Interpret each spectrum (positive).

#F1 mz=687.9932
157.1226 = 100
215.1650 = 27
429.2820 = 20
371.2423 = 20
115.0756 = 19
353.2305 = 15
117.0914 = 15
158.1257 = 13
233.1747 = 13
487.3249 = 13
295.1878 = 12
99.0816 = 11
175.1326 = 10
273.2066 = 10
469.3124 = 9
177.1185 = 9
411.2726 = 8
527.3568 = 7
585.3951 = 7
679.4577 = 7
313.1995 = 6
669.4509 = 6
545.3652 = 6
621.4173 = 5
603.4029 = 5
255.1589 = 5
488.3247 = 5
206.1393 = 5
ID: Small ions: 117.0914 C6H13O2+, 115.0756 C6H11O2+. No formula scored well. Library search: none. RT = 9.3 min

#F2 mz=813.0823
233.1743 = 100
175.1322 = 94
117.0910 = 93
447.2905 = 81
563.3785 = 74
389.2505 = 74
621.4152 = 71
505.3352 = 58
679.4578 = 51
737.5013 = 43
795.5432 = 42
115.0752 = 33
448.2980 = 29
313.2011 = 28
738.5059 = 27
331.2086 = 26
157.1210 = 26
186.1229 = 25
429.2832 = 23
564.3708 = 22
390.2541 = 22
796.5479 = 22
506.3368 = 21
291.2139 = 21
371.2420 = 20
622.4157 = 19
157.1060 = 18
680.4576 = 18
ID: Small ions: 117.0910 C6H13O2+, 115.0752 C6H11O2+. No formula scored well. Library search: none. RT = 9.3 min

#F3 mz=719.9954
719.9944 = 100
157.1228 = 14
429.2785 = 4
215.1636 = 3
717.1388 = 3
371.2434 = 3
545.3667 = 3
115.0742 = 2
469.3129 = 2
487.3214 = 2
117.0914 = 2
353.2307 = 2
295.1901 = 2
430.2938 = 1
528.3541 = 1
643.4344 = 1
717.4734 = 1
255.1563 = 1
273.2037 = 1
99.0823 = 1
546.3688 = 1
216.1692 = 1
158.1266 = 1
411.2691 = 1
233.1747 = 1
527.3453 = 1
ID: Small ions: 117.0914 C6H13O2+. No formula scored well. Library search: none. RT = 9.4 min

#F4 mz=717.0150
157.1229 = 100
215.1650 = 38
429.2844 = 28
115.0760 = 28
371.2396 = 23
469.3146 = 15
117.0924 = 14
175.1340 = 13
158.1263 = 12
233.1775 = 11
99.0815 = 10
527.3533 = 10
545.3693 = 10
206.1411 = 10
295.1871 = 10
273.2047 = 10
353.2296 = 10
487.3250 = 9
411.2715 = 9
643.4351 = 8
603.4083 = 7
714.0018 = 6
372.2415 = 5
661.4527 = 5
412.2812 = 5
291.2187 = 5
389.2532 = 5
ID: Small ions: 115.0760 C6H11O2+. No formula scored well. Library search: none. RT = 9.4 min

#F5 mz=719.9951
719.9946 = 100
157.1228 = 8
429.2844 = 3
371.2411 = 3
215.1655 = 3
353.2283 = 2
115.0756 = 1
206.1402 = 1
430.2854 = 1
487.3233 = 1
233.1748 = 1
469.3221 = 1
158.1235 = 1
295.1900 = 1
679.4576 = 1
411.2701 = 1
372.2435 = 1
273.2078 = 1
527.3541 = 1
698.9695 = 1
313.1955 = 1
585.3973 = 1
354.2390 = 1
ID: Small ions: 115.0756 C6H11O2+. No formula scored well. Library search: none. RT = 9.4 min

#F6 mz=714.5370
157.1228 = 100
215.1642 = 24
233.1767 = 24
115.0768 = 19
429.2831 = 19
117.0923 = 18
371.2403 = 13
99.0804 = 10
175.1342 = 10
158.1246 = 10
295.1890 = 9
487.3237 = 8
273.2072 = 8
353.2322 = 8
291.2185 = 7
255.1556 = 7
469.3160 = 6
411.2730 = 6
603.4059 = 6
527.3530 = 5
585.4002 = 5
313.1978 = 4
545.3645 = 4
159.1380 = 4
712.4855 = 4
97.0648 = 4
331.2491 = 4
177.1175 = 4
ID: Small ions: 99.0804 C6H11O+. No formula scored well. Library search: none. RT = 9.4 min

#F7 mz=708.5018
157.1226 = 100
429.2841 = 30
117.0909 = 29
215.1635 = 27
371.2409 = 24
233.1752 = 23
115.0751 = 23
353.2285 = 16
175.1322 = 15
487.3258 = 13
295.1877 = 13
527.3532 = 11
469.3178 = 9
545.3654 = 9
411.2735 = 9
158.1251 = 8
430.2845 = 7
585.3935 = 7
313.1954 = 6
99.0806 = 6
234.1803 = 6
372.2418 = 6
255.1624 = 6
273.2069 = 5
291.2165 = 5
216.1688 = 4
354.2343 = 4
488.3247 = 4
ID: Small ions: 117.0909 C6H13O2+, 115.0751 C6H11O2+, 99.0806 C6H11O+. Tentative formulas, best first: C38H71NNaO9+ 0.18. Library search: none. RT = 9.4 min

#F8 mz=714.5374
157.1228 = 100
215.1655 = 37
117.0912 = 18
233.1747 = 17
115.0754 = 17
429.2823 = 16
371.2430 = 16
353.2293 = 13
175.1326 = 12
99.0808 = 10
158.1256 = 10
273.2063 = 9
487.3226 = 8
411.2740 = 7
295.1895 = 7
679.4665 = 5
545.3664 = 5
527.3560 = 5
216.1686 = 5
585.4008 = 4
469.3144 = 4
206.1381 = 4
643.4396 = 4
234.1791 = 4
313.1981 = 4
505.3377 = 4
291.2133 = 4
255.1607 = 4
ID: Small ions: 117.0912 C6H13O2+, 115.0754 C6H11O2+, 99.0808 C6H11O+. No formula scored well. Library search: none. RT = 9.5 min

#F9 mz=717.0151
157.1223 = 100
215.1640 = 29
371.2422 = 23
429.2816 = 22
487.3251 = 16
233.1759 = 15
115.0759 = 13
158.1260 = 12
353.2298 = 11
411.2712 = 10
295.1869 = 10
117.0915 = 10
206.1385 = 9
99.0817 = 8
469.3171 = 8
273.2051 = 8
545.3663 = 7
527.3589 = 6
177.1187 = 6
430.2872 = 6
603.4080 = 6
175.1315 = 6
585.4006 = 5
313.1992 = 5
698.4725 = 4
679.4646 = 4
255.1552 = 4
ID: Small ions: 117.0915 C6H13O2+, 115.0759 C6H11O2+. No formula scored well. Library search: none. RT = 9.5 min

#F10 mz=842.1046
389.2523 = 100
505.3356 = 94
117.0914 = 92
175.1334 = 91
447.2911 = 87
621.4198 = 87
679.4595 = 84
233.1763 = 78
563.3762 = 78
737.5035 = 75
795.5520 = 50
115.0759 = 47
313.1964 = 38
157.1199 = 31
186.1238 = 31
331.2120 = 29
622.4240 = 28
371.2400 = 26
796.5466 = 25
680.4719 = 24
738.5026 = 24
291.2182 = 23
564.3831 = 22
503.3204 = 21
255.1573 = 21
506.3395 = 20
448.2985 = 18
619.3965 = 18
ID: Small ions: 117.0914 C6H13O2+, 115.0759 C6H11O2+. No formula scored well. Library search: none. RT = 9.5 min

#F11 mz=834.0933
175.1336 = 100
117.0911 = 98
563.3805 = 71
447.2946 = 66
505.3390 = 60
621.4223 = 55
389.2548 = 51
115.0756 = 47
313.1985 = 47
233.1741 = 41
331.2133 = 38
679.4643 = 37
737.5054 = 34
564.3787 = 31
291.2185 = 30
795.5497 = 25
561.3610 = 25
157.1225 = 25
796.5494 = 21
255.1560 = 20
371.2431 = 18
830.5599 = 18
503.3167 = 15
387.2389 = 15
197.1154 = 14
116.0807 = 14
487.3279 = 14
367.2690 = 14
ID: Small ions: 117.0911 C6H13O2+, 115.0756 C6H11O2+. No formula scored well. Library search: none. RT = 9.5 min

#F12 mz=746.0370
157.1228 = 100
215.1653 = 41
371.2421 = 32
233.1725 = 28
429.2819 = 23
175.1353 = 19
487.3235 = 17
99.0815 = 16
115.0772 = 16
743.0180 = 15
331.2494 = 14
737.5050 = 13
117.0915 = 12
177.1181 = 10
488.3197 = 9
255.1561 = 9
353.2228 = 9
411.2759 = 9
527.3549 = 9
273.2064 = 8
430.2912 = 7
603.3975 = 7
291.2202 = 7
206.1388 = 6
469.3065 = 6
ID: Small ions: 117.0915 C6H13O2+. No formula scored well. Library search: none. RT = 9.5 min

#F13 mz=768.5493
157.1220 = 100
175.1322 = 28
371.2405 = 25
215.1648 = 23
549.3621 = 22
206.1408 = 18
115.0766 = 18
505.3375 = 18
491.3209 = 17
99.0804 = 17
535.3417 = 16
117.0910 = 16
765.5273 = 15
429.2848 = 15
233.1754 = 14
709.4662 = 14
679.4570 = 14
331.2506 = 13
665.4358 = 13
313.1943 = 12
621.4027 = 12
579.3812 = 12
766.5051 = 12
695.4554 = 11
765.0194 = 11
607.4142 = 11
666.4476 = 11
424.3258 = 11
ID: Small ions: 117.0910 C6H13O2+, 99.0804 C6H11O+. No formula scored well. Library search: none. RT = 9.6 min

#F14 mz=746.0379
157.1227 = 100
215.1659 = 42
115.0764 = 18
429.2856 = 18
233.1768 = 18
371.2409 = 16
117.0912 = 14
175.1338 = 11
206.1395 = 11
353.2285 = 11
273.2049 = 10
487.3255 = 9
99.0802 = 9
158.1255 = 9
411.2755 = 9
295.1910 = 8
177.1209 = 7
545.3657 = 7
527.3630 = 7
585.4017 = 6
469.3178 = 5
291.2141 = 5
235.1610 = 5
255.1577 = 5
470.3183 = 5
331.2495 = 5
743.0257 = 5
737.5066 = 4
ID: Small ions: 117.0912 C6H13O2+. No formula scored well. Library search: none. RT = 9.6 min

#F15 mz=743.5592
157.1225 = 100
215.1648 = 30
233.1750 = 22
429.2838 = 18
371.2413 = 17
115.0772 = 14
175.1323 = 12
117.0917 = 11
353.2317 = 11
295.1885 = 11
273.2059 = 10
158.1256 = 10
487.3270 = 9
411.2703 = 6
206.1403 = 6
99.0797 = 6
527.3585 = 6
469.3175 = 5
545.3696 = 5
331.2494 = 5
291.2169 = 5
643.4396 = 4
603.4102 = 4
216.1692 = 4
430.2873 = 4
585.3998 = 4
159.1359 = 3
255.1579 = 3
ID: Small ions: 117.0917 C6H13O2+. No formula scored well. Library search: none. RT = 9.6 min

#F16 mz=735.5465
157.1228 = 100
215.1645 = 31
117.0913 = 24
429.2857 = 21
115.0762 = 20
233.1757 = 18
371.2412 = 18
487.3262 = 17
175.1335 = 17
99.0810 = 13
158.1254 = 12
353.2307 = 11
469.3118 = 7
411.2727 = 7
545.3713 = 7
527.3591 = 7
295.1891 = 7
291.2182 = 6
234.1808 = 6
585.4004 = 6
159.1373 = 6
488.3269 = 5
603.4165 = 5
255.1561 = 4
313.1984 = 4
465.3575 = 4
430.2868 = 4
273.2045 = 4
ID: Small ions: 117.0913 C6H13O2+, 99.0810 C6H11O+. No formula scored well. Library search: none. RT = 9.6 min

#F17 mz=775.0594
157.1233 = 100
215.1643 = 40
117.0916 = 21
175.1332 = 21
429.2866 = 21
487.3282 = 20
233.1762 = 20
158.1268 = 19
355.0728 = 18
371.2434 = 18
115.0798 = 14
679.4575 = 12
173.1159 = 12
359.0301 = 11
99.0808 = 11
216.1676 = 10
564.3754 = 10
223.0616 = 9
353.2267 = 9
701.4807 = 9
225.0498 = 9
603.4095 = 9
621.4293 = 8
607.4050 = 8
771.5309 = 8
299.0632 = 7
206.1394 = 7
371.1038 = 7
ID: Small ions: 117.0916 C6H13O2+, 99.0808 C6H11O+. No formula scored well. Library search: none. RT = 9.7 min

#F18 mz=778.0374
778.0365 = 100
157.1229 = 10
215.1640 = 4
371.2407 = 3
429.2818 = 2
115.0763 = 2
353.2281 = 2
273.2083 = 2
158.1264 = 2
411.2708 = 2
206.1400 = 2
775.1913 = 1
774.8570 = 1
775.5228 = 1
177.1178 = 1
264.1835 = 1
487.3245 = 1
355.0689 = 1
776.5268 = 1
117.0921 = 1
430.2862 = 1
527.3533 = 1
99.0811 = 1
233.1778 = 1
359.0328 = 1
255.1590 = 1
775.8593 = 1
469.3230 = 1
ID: Small ions: 99.0811 C6H11O+. No formula scored well. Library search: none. RT = 9.7 min

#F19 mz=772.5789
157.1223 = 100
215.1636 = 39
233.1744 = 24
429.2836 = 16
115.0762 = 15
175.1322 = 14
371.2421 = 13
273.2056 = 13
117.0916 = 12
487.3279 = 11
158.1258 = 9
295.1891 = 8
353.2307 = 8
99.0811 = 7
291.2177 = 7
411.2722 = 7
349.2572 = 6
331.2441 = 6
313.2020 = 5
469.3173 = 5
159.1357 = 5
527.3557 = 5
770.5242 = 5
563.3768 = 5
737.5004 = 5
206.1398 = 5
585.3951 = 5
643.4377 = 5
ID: Small ions: 117.0916 C6H13O2+, 99.0811 C6H11O+. No formula scored well. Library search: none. RT = 9.7 min

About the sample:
Mass spectrometer: impact
Run type: blank
Method: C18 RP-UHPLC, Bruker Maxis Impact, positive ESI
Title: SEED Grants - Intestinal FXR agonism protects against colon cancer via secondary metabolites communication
Tags: SEED Grants, Mouse, GNPS, Metabolomics
